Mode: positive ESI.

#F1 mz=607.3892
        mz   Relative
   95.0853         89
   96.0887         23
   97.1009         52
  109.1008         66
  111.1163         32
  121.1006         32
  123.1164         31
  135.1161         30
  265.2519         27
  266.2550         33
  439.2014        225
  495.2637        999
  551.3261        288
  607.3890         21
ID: Ion C38H56O4P+, likely [M+H]+ of C38H55O4P; structure open. (p = 0.81). Observed at 60.6 min.
Structure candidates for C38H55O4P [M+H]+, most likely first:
15% CC(C)(C)c1ccc(OP(=O)(Oc2ccc(C(C)(C)C)cc2C(C)(C)C)Oc2ccc(C(C)(C)C)cc2C(C)(C)C)cc1 (in silico)
6% (2-tert-butylphenyl) bis(2,4-ditert-butylphenyl) phosphate, CC(C)(C)c1ccc(OP(=O)(Oc2ccccc2C(C)(C)C)Oc2ccc(C(C)(C)C)cc2C(C)(C)C)c(C(C)(C)C)c1
79% none of these
Peak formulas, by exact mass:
95.0853 = C7H11+
97.1009 = C7H13+
109.1008 = C8H13+
439.2014 = C26H32O4P+
495.2637 = C30H40O4P+
551.3261 = C34H48O4P+
607.3890 = C38H56O4P+ precursor

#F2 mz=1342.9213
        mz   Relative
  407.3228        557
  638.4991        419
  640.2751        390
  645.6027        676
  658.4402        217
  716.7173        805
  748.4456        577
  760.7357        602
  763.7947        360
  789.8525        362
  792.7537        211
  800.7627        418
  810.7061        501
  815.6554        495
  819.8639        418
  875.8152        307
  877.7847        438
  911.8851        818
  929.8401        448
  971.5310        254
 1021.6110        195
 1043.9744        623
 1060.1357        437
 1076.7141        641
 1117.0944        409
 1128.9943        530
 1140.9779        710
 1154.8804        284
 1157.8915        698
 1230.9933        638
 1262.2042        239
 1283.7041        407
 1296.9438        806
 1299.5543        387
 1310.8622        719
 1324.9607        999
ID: Composition C84H130NO8P2+; not identified further. Another ion of the same compound would help confirm this. Some main peaks are unassigned, so the spectrum may be mixed. Observed at 60.6 min.

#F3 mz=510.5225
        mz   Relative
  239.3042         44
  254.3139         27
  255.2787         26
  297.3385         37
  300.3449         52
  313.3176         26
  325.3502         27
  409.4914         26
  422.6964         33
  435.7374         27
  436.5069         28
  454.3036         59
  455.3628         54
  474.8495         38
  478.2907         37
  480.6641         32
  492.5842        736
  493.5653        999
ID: Tentative composition C33H68NO2+. Observed at 60.6 min.

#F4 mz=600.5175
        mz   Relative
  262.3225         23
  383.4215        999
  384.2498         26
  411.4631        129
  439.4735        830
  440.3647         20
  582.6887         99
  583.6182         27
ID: Composition C35H70NO6+; not identified further. Likely class: Glycerolipids. This scan alone may not settle the call. (p = 0.98). Observed at 60.7 min.
Peak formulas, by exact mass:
383.4215 = C26H55O+

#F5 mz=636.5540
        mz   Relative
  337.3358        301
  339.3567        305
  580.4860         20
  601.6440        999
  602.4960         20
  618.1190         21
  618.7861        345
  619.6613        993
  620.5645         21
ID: Reads as inorganic or metal-containing ion. This scan alone may not settle the call. (p = 0.77). Observed at 60.7 min.

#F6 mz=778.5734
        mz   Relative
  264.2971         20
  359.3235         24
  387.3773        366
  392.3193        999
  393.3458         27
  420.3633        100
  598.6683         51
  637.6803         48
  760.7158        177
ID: Composition C45H81NO7P+; not identified further. Likely class: Glycerophospholipids. This scan alone may not settle the call. (p = 0.98). Observed at 60.8 min.
Peak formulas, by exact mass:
420.3633 = C30H46N+

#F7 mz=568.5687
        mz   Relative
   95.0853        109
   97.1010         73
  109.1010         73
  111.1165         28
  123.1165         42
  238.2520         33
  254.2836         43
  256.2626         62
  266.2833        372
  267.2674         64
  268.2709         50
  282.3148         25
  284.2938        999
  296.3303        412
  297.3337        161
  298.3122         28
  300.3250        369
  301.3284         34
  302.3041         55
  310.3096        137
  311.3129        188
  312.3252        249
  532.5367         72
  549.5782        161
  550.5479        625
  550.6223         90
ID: Reads as inorganic or metal-containing ion. This scan alone may not settle the call. (p = 0.75). Observed at 60.8 min.

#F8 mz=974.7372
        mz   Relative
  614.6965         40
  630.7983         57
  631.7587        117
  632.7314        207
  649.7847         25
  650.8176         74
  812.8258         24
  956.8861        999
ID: Tentative composition C54H102NO13+. What was isolated is the M+2 isotope of that ion. Observed at 60.9 min.

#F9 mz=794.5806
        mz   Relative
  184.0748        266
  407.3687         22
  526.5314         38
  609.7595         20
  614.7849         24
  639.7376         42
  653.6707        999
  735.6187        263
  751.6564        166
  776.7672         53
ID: Tentative composition C44H86KNO6P+. Another ion of the same compound would help confirm this. Some main peaks are unassigned, so the spectrum may be mixed. Observed at 61.0 min.

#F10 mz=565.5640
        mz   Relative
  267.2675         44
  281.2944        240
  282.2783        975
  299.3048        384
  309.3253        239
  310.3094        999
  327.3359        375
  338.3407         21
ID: Tentatively N-[2-(hexadecanoylamino)ethyl]octadecanamide, CCCCCCCCCCCCCCCCCC(=O)NCCNC(=O)CCCCCCCCCCCCCCC or a related isomer (C36H72N2O2, [M+H]+). Likely class: Fatty Acyls. (p = 0.52). Observed at 61.0 min.
Structure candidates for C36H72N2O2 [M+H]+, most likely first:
43% N-[2-(hexadecanoylamino)ethyl]octadecanamide, CCCCCCCCCCCCCCCCCC(=O)NCCNC(=O)CCCCCCCCCCCCCCC
57% none of these
Peak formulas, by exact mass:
267.2675 = C18H35O+
281.2944 = C18H37N2+
282.2783 = C18H36NO+
299.3048 = C18H39N2O+
309.3253 = C20H41N2+
310.3094 = C20H40NO+
327.3359 = C20H43N2O+

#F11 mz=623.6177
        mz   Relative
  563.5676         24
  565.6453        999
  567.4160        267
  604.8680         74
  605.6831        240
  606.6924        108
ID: Reads as inorganic or metal-containing ion. This scan alone may not settle the call. (p = 0.78). Observed at 61.1 min.

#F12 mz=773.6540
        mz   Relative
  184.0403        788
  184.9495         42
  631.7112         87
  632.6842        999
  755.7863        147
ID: Tentative composition C44H90N2O6P+. This scan alone may not settle the call. Observed at 61.1 min.

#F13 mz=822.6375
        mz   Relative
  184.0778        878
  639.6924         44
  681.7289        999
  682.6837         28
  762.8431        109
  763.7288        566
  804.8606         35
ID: Composition C48H89NO7P+; not identified further. Some main peaks are unassigned, so the spectrum may be mixed. Observed at 61.3 min.

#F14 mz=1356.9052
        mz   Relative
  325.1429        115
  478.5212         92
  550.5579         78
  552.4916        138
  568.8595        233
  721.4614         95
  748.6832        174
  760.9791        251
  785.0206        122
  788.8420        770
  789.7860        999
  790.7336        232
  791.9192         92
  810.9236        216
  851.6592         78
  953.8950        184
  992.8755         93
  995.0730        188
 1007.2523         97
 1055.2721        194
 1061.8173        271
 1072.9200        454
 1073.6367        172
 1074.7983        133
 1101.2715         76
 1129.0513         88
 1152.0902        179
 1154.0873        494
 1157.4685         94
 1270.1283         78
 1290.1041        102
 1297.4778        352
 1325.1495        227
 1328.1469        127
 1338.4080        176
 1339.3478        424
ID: Tentative composition C68H130N3O23+. Another ion of the same compound would help confirm this. Some main peaks are unassigned, so the spectrum may be mixed. Observed at 61.4 min.

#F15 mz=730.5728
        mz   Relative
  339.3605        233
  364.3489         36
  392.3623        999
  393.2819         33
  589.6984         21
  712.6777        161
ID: Tentative composition C41H81NO7P+. This scan alone may not settle the call. (p = 0.84). Observed at 61.4 min.
Peak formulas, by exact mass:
339.3605 = C23H47O+

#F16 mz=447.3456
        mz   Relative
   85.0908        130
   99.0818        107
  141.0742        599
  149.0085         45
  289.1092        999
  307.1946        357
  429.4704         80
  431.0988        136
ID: Tentative composition C28H47O4+. This scan alone may not settle the call. Some main peaks are unassigned, so the spectrum may be mixed. Observed at 61.4 min.

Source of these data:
Species: Homo sapiens
Instrument: LTQ Orbitrap Velos
Study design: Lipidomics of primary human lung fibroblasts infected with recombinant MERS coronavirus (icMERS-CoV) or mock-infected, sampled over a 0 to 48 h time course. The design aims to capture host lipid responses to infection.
Treatment: mock infection (control)
Material: primary lung fibroblasts
Time: 0 h
Method: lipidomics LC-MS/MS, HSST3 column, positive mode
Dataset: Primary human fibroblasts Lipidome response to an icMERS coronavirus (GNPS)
